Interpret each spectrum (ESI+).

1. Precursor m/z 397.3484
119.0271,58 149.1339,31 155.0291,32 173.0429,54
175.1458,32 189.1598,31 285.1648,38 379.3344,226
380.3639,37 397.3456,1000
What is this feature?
Ion formula C28H45O+; adduct and structure open. A better scan would help confirm this. Retention time: 4.3 min.

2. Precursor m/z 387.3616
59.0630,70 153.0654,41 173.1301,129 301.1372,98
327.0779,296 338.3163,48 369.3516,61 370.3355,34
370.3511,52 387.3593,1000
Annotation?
Ion formula C27H47O+; adduct and structure open. A better scan would help confirm this. Retention time: 4.3 min.

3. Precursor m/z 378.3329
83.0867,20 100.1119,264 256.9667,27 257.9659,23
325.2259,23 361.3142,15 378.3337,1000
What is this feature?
Ion formula probably C22H45NNaO2+. Another ion of the same compound would help confirm this. Confidence 0.71. Retention time: 4.3 min.
Peak assignments: 100.1119 = C6H14N+; 378.3337 = C22H45NNaO2+ precursor

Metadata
Sample origin: Mus musculus
Study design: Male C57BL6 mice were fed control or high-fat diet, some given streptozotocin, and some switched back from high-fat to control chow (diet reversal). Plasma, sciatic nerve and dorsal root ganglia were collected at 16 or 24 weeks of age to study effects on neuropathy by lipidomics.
Treatment: control diet
Strain: C57BL/6
Time: 24 weeks of age
Material: sciatic nerve
Project: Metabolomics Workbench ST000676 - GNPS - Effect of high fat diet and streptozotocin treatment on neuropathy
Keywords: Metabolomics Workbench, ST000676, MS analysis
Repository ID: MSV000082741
